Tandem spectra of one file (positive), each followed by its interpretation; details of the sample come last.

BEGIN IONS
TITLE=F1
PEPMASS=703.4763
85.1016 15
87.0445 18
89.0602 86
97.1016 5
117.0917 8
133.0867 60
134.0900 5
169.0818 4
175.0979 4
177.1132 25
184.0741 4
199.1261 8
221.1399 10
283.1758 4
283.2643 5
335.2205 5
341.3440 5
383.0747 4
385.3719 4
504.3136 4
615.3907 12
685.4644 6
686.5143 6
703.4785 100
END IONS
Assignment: Tentative composition C36H72KO10+. This ion alone may not settle the call. The spectrum may be mixed. Retention 2.3 min. CE 35.
Peaks: 85.1016: C6H13+; 87.0445: C4H7O2+; 97.1016: C7H13+; 117.0917: C6H13O2+; 283.1758: C12H27O7+; 283.2643: C18H35O2+; 335.2205: C20H31O4+; 685.4644: C36H70KO9+ (loss of H2O); 703.4785: C36H72KO10+ precursor

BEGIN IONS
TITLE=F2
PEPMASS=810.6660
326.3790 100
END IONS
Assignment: Tentative composition C51H88NO6+. This scan alone may not settle the call. The spectrum may be mixed. Retention 2.3 min. CE 35.
Peaks: 326.3790: C22H48N+

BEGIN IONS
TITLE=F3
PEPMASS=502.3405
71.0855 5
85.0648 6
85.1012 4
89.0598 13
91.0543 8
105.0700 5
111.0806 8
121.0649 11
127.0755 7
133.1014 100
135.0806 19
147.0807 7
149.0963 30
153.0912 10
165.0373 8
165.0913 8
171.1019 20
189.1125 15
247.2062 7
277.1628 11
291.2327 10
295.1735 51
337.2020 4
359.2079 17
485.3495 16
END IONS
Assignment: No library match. No confident formula. Fragments with one fitting formula: 171.1019 C9H15O3+, 149.0963 C10H13O+, 135.0806 C9H11O+, 133.1014 C10H13+, 127.0755 C7H11O2+, 121.0649 C8H9O+, 111.0806 C7H11O+, 91.0543 C7H7+, 89.0598 C4H9O2+, 85.0648 C5H9O+, 71.0855 C5H11+. The spectrum may be mixed. Retention 2.3 min. CE 35.

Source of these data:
Species: Homo sapiens
Instrument: Obitrap ID-X Tribrid
Material: tibial bone
Clinical group: deceased body donor
Method: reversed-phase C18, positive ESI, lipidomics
Time: 2-10 days (fresh, pre-placement)
Decomposition stage: Fresh
Study: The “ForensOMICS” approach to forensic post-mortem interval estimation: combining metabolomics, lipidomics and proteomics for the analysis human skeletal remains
